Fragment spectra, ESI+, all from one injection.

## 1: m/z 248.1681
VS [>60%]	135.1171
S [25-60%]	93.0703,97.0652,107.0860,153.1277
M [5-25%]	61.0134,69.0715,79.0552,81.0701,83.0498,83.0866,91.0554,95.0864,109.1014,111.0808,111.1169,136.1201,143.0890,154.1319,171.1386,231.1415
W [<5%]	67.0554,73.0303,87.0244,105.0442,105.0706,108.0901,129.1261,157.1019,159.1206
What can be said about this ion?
The ion is C12H26NO2S+. A better scan would help confirm this. Confidence 0.96. tR 261 s.
Peak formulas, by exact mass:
231.1415 = C12H23O2S+ loss of NH3
171.1386 = C10H19O2+ loss of C2H7NS
153.1277 = C10H17O+ loss of C2H9NOS
143.0890 = C8H15S+
135.1171 = C10H15+
111.1169 = C8H15+
111.0808 = C7H11O+
109.1014 = C8H13+
107.0860 = C8H11+
97.0652 = C6H9O+
95.0864 = C7H11+
93.0703 = C7H9+
83.0498 = C5H7O+
81.0701 = C6H9+
79.0552 = C6H7+

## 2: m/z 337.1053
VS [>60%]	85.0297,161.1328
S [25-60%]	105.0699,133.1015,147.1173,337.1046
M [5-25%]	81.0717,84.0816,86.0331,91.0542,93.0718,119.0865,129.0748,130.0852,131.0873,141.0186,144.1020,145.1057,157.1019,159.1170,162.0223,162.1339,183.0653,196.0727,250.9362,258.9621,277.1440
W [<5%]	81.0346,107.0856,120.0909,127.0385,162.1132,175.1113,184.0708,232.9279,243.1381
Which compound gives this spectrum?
Low-mass fragments fit 159.1170 C12H15+, 157.1019 C12H13+, 147.1173 C11H15+, 133.1015 C10H13+, 105.0699 C8H9+, 91.0542 C7H7+, 84.0816 C5H10N+. tR 263 s.

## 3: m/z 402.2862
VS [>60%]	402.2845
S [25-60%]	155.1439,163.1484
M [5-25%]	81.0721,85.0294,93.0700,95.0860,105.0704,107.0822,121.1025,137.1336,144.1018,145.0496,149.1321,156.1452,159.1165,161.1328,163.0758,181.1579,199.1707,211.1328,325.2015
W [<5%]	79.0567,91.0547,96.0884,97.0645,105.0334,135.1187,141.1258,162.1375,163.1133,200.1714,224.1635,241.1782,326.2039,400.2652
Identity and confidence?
C21H40NO6+; most likely C21H39NO6 as [M+H]+. No structure assigned. Confidence 0.86. tR 272 s.
Peak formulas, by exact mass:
402.2845 = C21H40NO6+ (precursor)
325.2015 = C18H29O5+ loss of C3H11NO
224.1635 = C13H22NO2+
211.1328 = C12H19O3+
181.1579 = C12H21O+
163.1484 = C12H19+
163.0758 = C10H11O2+
161.1328 = C12H17+
159.1165 = C12H15+
155.1439 = C10H19O+
149.1321 = C11H17+
145.0496 = C6H9O4+
144.1018 = C7H14NO2+
105.0704 = C8H9+
105.0334 = C7H5O+
97.0645 = C6H9O+
95.0860 = C7H11+
93.0700 = C7H9+
91.0547 = C7H7+
85.0294 = C4H5O2+

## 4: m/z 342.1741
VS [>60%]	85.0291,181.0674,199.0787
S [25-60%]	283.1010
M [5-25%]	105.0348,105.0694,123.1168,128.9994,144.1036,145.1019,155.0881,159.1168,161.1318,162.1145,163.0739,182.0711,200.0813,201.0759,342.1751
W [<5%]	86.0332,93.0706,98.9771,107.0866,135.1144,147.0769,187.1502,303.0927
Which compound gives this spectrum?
Losses from the precursor: C3H9N to 283.1010. Low-mass fragments fit 161.1318 C12H17+, 159.1168 C12H15+, 145.1019 C11H13+, 123.1168 C9H15+, 105.0694 C8H9+, 85.0291 C4H5O2+. Formula candidates: C17H28NO4S+ 0.18. tR 275 s.

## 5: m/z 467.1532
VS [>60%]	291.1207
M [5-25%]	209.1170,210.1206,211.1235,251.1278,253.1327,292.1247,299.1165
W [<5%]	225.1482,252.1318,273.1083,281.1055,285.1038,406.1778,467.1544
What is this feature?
C20H28NaO11+; most likely C20H28O11 as [M+Na]+. No structure assigned. Confidence 0.89. tR 283 s.
Peak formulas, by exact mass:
467.1544 = C20H28NaO11+ (precursor)
291.1207 = C14H20NaO5+
251.1278 = C14H19O4+
209.1170 = C12H17O3+

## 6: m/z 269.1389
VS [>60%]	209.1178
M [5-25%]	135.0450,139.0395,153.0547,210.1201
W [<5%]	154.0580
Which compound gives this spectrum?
[M+H]+ of C14H20O5; best candidate, uncertain: CCCCCc1oc(CCC(=O)O)c(C(=O)O)c1C. Confidence 0.62. tR 284 s.
Ranked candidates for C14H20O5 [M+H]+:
0.62 CCCCCc1oc(CCC(=O)O)c(C(=O)O)c1C
0.38 not listed
Peak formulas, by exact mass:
209.1178 = C12H17O3+ loss of C2H4O2
153.0547 = C8H9O3+
139.0395 = C7H7O3+
135.0450 = C8H7O2+

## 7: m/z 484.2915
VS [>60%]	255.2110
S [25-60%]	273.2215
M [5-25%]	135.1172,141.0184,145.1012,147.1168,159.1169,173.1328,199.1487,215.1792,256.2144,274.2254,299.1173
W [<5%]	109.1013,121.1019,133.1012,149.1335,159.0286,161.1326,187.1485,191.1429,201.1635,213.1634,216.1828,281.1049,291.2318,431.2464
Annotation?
[M+NH4]+ of C25H38O8; probably Androsterone glucuronide, CC12CCC3C(CCC4CC(OC5OC(C(=O)O)C(O)C(O)C5O)CCC43C)C1CCC2=O or a near isomer. Confidence 0.75. tR 287 s.
Ranked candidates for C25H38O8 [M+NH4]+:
0.75 Androsterone glucuronide, CC12CCC3C(CCC4CC(OC5OC(C(=O)O)C(O)C(O)C5O)CCC43C)C1CCC2=O
0.05 5alpha-dihydrotestosterone 17-O-(beta-glucuronate), CC12CCC(=O)CC1CCC1C2CCC2(C)C(OC3OC(C(=O)O)C(O)C(O)C3O)CCC12
0.20 not listed
Peak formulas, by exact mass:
291.2318 = C19H31O2+
273.2215 = C19H29O+
255.2110 = C19H27+
215.1792 = C16H23+
199.1487 = C15H19+
173.1328 = C13H17+
161.1326 = C12H17+
159.1169 = C12H15+
147.1168 = C11H15+
145.1012 = C11H13+
141.0184 = C6H5O4+
135.1172 = C10H15+

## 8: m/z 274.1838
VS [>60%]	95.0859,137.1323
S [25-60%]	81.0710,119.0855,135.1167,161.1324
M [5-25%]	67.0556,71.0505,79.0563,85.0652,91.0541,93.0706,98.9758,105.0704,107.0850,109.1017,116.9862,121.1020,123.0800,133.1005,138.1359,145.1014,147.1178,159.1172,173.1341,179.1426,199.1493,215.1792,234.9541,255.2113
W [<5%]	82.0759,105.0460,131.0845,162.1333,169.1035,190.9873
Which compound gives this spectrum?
Ion formula probably C14H28NO2S+. Confidence 0.71. tR 287 s.
Peak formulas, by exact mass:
179.1426 = C12H19O+ loss of C2H9NOS
161.1324 = C12H17+
159.1172 = C12H15+
147.1178 = C11H15+
145.1014 = C11H13+
137.1323 = C10H17+
135.1167 = C10H15+
133.1005 = C10H13+
123.0800 = C8H11O+
121.1020 = C9H13+
119.0855 = C9H11+
109.1017 = C8H13+
107.0850 = C8H11+
105.0704 = C8H9+
95.0859 = C7H11+
93.0706 = C7H9+
91.0541 = C7H7+
85.0652 = C5H9O+

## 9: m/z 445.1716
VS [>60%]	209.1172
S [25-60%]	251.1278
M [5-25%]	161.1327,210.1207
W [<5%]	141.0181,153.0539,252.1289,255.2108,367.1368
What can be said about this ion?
C20H29O11+; most likely C20H28O11 as [M+H]+. No structure assigned. Confidence 0.89. tR 287 s.
Ranked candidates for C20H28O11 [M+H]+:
0.11 CCCCCc1oc(CCC(=O)OC2OC(C(=O)O)C(O)C(O)C2O)c(C(=O)O)c1C (in silico)
0.89 not listed
Peak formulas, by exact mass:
251.1278 = C14H19O4+
209.1172 = C12H17O3+
161.1327 = C12H17+

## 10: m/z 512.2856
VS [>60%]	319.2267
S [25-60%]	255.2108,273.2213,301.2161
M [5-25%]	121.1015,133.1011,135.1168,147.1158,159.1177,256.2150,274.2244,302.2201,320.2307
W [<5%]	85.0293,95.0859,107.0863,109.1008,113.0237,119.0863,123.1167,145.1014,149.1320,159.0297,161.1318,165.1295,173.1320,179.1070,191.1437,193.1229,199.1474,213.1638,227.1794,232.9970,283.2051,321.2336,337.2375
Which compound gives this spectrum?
C26H42NO9+; most likely C26H38O9 as [M+NH4]+. No structure assigned. Confidence 0.89. tR 300 s.
Peak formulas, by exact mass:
319.2267 = C20H31O3+
301.2161 = C20H29O2+
283.2051 = C20H27O+
273.2213 = C19H29O+
255.2108 = C19H27+
193.1229 = C12H17O2+
191.1437 = C13H19O+
161.1318 = C12H17+
159.1177 = C12H15+
159.0297 = C6H7O5+
149.1320 = C11H17+
135.1168 = C10H15+
133.1011 = C10H13+
121.1015 = C9H13+
113.0237 = C5H5O3+
109.1008 = C8H13+

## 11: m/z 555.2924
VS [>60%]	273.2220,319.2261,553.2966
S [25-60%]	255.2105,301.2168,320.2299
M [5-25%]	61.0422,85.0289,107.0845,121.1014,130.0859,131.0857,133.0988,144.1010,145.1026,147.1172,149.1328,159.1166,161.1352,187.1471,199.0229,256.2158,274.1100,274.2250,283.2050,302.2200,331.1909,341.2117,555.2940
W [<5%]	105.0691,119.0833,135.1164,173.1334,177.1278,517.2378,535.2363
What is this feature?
Low-mass fragments fit 159.1166 C12H15+, 149.1328 C11H17+, 147.1172 C11H15+, 131.0857 C10H11+, 121.1014 C9H13+, 85.0289 C4H5O2+. tR 301 s.

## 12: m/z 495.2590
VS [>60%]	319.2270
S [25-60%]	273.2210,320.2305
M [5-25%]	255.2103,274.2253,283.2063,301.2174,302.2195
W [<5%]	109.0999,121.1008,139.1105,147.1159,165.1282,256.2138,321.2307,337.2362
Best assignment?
Ion formula probably C26H39O9+. Confidence 0.62. tR 302 s.
Ranked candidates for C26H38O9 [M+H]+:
0.11 CC12CCC3C(CCC4C(C)(C(=O)OC5OC(C(=O)O)C(O)C(O)C5O)CCCC34C)(CC1=O)C2 (in silico)
0.89 not listed
Peak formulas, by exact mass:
319.2270 = C20H31O3+
301.2174 = C20H29O2+
283.2063 = C20H27O+
273.2210 = C19H29O+
255.2103 = C19H27+
165.1282 = C11H17O+

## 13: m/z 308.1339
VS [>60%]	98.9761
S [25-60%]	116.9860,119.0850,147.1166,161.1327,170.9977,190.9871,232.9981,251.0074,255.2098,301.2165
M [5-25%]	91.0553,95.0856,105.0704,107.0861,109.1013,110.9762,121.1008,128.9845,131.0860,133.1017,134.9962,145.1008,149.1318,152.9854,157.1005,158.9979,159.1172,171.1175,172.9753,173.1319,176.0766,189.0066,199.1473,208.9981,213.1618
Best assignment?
Probably not a sample metabolite as such: calcium adduct ion, CaC7H25N4O5Na+. Confidence 0.51. tR 304 s.

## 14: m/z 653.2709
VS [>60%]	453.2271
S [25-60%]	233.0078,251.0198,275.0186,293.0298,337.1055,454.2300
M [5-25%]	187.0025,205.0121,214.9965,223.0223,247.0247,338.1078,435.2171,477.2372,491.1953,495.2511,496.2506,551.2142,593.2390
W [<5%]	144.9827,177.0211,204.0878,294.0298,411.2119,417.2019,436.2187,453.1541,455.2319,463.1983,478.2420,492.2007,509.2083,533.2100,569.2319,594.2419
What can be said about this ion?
Losses from the precursor: C6H8O6 to 477.2372. Formula candidates: C34H41N2O11+ 0.09. tR 304 s.

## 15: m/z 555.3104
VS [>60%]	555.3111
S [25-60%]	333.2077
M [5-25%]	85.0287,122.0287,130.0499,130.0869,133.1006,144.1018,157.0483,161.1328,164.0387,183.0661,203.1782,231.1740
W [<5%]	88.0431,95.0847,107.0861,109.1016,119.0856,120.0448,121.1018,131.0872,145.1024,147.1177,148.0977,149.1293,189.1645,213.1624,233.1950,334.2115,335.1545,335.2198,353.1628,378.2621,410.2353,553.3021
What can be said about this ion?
Low-mass fragments fit 161.1328 C12H17+, 148.0977 C6H14NO3+, 147.1177 C11H15+, 133.1006 C10H13+, 130.0869 C6H12NO2+, 130.0499 C5H8NO3+, 121.1018 C9H13+, 119.0856 C9H11+, 109.1016 C8H13+, 107.0861 C8H11+, 95.0847 C7H11+, 85.0287 C4H5O2+. tR 310 s.

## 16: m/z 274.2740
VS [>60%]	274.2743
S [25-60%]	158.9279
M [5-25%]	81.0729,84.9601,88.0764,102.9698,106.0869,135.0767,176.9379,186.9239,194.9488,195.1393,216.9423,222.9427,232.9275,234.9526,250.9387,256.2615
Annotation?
The ion is C16H36NO2+. tR 318 s.

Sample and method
Sample origin: Homo sapiens
MS platform: impact
Sample: method: C18 RP-UHPLC, positive mode, Bruker Maxis Impact; material: Urine; clinical group: non-type 1 diabetes
Title: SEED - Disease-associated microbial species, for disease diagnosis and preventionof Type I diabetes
